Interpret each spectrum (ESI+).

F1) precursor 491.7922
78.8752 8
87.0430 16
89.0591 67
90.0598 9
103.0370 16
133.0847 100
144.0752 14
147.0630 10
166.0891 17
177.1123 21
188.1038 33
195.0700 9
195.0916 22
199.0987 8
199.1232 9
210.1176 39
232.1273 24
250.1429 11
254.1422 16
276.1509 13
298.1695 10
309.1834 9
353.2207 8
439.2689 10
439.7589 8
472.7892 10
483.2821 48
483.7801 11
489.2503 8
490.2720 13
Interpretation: Small ions: 89.0591 C4H9O2+, 87.0430 C4H7O2+. Commonly read as 89.0591 (polyethylene glycol unit), though other structures fit. No confident formula. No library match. Eluted at 3.4 min.

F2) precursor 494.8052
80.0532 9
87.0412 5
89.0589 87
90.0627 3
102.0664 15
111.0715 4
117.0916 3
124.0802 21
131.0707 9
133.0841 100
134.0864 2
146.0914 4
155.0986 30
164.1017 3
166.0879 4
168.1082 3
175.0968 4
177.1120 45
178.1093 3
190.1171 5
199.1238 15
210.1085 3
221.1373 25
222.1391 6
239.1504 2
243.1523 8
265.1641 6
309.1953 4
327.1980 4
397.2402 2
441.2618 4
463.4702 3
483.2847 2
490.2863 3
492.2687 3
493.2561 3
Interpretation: Small ions: 131.0707 C6H11O3+, 89.0589 C4H9O2+. Commonly read as 89.0589 (polyethylene glycol unit), though other structures fit. No confident formula. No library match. Eluted at 3.4 min.

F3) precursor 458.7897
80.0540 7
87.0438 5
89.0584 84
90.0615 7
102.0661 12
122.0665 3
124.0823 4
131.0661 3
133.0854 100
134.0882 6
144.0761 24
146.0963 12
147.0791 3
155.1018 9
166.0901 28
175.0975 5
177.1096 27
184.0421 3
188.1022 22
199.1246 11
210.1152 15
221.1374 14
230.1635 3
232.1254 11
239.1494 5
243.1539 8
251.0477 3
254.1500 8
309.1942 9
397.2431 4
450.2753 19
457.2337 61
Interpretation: Small ions: 146.0963 C10H12N+, 144.0761 C5H10N3O2+, 87.0438 C4H7O2+. No confident formula. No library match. Eluted at 3.4 min.

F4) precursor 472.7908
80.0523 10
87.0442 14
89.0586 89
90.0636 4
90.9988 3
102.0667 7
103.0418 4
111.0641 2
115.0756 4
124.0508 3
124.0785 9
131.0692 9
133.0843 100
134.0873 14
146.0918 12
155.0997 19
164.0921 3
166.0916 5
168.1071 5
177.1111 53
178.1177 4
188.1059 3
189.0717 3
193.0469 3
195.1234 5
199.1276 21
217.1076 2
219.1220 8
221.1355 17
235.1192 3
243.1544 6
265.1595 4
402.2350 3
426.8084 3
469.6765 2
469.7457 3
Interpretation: Small ions: 146.0918 C5H12N3O2+, 89.0586 C4H9O2+, 87.0442 C4H7O2+. Commonly read as 89.0586 (polyethylene glycol unit), though other structures fit. No confident formula. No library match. Eluted at 3.4 min.

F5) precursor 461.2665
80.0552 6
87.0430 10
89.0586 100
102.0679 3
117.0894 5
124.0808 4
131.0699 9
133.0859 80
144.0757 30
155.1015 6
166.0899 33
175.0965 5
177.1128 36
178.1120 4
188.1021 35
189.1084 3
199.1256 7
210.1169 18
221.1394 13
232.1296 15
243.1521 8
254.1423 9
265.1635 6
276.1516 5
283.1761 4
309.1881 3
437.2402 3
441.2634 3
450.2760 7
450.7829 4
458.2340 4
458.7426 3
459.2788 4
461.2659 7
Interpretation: Small ions: 144.0757 C5H10N3O2+, 133.0859 C6H13O3+, 89.0586 C4H9O2+, 87.0430 C4H7O2+. Commonly read as 133.0859 (polyethylene glycol unit), 89.0586 (polyethylene glycol unit), though other structures fit. No confident formula. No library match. Eluted at 3.4 min.

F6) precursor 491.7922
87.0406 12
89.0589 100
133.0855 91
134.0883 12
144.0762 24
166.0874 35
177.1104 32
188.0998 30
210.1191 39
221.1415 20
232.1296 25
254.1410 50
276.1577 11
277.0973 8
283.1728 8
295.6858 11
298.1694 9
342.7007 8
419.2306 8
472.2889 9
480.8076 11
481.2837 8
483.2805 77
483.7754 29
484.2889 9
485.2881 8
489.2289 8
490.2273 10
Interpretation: Small ions: 144.0762 C5H10N3O2+, 89.0589 C4H9O2+. Commonly read as 89.0589 (polyethylene glycol unit), though other structures fit. No confident formula. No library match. Eluted at 3.4 min.

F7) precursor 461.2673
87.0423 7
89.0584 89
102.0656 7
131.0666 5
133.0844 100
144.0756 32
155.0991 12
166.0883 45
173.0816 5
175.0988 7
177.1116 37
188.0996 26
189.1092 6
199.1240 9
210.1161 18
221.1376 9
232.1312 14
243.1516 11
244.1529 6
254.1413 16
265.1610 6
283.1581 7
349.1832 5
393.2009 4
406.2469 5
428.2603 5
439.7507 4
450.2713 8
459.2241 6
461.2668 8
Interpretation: Small ions: 144.0756 C5H10N3O2+, 102.0656 C3H8N3O+. No confident formula. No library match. Eluted at 3.4 min.

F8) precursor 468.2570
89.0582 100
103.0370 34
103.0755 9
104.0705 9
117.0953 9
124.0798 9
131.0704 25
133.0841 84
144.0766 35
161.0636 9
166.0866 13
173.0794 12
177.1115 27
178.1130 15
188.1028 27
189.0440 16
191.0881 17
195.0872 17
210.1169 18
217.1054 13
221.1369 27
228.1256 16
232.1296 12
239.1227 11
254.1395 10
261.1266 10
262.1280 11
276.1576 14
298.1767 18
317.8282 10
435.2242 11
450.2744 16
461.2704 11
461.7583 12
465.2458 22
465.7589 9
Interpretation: Small ions: 131.0704 C6H11O3+, 104.0705 C4H10NO2+, 103.0755 C5H11O2+. No confident formula. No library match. Eluted at 3.4 min.

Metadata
Sample origin: Homo sapiens
Instrument: maXis impact HD
Method: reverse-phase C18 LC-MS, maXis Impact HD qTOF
Extract: 90% ethanol-water
Material: stool (fecal swab)
Study: American Gut Phase 1 - Metabolomics
